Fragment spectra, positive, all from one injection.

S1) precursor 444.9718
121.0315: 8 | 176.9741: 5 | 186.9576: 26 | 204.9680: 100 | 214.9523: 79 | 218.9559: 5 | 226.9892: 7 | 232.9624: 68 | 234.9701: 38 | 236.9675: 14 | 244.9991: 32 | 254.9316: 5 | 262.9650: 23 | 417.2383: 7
Likely inorganic or metal-containing ion. (p = 0.80). RT 17.3 min.

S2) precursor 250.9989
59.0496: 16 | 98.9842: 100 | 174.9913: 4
Likely inorganic or metal-containing ion. (p = 0.80). RT 19.1 min.

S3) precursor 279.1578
57.0704: 11 = C4H9+ | 66.8946: 8 | 149.0227: 100 = C8H5O3+ (loss of C8H18O)
Tentatively Dibutyl phthalate, CCCCOC(=O)c1ccccc1C(=O)OCCCC or a related isomer (C16H22O4, [M+H]+). (p = 0.52). RT 18.3 min.
Possible structures for C16H22O4 [M+H]+ (probability): Dibutyl phthalate, CCCCOC(=O)c1ccccc1C(=O)OCCCC (0.52); Diisobutyl phthalate, CC(C)COC(=O)c1ccccc1C(=O)OCC(C)C (0.09); MEHP, CCCCC(CC)COC(=O)c1ccccc1C(=O)O (0.03); none of these (0.36)

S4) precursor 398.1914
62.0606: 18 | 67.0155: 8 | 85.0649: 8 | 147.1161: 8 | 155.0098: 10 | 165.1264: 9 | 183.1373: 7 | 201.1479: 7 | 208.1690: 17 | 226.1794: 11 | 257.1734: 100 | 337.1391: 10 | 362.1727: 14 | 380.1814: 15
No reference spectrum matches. Tentative formulas, best first: C21H29NNaO5+ (100% of fragment height). The first would be C21H29NO5 as [M+Na]+. Under C21H29NNaO5+: peaks explained: 380.1814 C21H27NNaO4+, 337.1391 C19H22NaO4+, 257.1734 C14H25O4+, 226.1794 C13H24NO2+, 208.1690 C13H22NO+, 201.1479 C11H21O3+, 183.1373 C11H19O2+, 165.1264 C11H17O+, 147.1161 C11H15+, 85.0649 C5H9O+, 67.0155 C2H4NaO+, 62.0606 C2H8NO+. Precursor loses H2O to 380.1814, 2 H2O to 362.1727. RT 18.1 min.

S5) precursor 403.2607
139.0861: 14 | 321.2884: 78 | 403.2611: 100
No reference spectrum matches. Tentative formulas, best first: C20H39N2O4S+ (74% of fragment height). The first would be C20H38N2O4S as [M+H]+. Under C20H39N2O4S+: main product ions: 321.2884 C20H37N2O+, 139.0861 C7H11N2O+. RT 18.1 min.

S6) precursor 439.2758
128.0313: 23 = C3H7NNaO3+ | 227.0634: 2 = C7H12N2NaO5+ | 313.3454: 1 | 334.2329: 2 | 352.2435: 32 | 377.2747: 1 | 403.6870: 1 | 421.2655: 15 = C21H38N2NaO5+ (loss of H2O) | 430.4101: 1 | 439.2758: 100 = C21H40N2NaO6+ precursor
Likely formula C21H40N2O6 ([M+Na]+, ion C21H40N2NaO6+). (p = 0.99). RT 19.2 min.
Possible structures for C21H40N2O6 [M+Na]+ (probability): CCCCCCCCCCCCCC(O)CC(=O)NCC(=O)NC(CO)C(=O)O (in silico) (0.07); CC(C)CCCCCCCCCCC(O)CC(=O)NCC(=O)NC(CO)C(=O)O (in silico) (0.05); none of these (0.88)

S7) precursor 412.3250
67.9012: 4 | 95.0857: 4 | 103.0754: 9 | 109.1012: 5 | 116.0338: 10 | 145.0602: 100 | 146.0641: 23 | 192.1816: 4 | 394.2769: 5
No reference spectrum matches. No formula scored well. By mass alone: 145.0602 C5H9N2O3+, 116.0338 C4H6NO3+, 103.0754 C5H11O2+. RT 18.5 min.

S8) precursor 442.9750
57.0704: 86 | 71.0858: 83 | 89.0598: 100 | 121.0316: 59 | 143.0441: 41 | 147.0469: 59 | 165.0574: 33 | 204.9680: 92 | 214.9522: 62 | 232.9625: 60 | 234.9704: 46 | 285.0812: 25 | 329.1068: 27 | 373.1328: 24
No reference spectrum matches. No formula scored well. By mass alone: 89.0598 C4H9O2+, 71.0858 C5H11+. Possible markers: 89.0598 (polyethylene glycol unit). RT 17.3 min.

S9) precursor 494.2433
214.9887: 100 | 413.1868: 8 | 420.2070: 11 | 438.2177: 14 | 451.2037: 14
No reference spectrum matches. Tentative formulas, best first: C29H37NO4P+ (85% of fragment height). RT 17.8 min.

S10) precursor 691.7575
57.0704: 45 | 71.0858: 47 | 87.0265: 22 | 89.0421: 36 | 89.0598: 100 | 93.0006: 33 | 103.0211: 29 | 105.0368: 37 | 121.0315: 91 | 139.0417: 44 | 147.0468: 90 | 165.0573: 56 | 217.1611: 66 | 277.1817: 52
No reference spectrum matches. No formula scored well. By mass alone: 89.0598 C4H9O2+, 71.0858 C5H11+, 57.0704 C4H9+. Possible markers: 89.0598 (polyethylene glycol unit). RT 17.5 min.

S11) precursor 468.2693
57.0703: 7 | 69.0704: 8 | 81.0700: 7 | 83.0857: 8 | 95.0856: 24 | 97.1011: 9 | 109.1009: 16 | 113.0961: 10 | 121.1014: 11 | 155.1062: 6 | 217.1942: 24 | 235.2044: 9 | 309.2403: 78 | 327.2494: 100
Composition C21H43NO8P+; not identified further. RT 17.8 min.

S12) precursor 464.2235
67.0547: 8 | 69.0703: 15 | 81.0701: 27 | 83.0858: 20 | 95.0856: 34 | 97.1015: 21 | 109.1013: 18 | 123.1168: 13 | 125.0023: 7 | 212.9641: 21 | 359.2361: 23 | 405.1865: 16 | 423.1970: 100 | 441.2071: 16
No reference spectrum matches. Tentative formulas, best first: C28H34NO3S+ (80% of fragment height); C22H35NNaO8+ (80% of fragment height). By mass alone: 123.1168 C9H15+, 109.1013 C8H13+, 97.1015 C7H13+, 95.0856 C7H11+, 83.0858 C6H11+, 81.0701 C6H9+, 69.0703 C5H9+, 67.0547 C5H7+. RT 18.7 min.

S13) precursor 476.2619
119.0854: 100 = C9H11+ | 129.0543: 8 = C6H9O3+ | 135.0801: 50 = C9H11O+ | 175.9518: 5 | 299.6873: 6 | 403.6990: 6
Ion formula probably C26H38NO7+. (p = 0.61). RT 17.8 min.

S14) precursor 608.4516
57.0705: 5 = C4H9+ | 109.1015: 5 = C8H13+ | 121.1017: 4 = C9H13+ | 124.0063: 24 = C2H6NO3S+ | 135.1166: 5 = C10H15+ | 152.0376: 6 = C4H10NO3S+ | 184.0727: 5 | 250.2531: 33 = C17H32N+ | 332.2248: 100 = C17H34NO3S+ | 350.2355: 95 = C17H36NO4S+ | 554.4244: 6 = C32H60NO4S+ (loss of 3 H2O) | 572.4308: 13
Tentatively RIF-1, CC(C)CCCCCCCCCCC(O)C(=O)NC(CS(=O)(=O)O)C(O)CC(O)CCCCCCCCCC(C)C or a related isomer (C32H65NO7S, [M+H]+). (p = 0.51). RT 18.3 min.
Possible structures for C32H65NO7S [M+H]+ (probability): RIF-1, CC(C)CCCCCCCCCCC(O)C(=O)NC(CS(=O)(=O)O)C(O)CC(O)CCCCCCCCCC(C)C (0.21); none of these (0.79)

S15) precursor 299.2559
57.0342: 4 = C3H5O+ | 57.0706: 15 = C4H9+ | 67.0549: 3 = C5H7+ | 69.0705: 7 = C5H9+ | 71.0862: 13 = C5H11+ | 81.0704: 7 = C6H9+ | 83.0860: 6 = C6H11+ | 85.1016: 9 = C6H13+ | 95.0859: 11 = C7H11+ | 97.1016: 4 = C7H13+ | 109.1014: 6 = C8H13+ (loss of C10H22O3) | 111.1171: 4 = C8H15+ (loss of C10H20O3) | 123.1170: 4 = C9H15+ (loss of C9H20O3) | 299.2578: 100 = C18H35O3+ precursor
A weak lead: MG 15:0, C18H36O4, [M+H-H2O]+. (p = 0.52). RT 18.3 min.

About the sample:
Sample origin: Arcticibacterium luteifluviistationis
Instrument: Q Exactive Plus
Preparation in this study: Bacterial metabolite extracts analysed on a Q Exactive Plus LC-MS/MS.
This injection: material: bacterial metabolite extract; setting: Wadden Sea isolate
Study: microbeMASST submission MPI Bremen
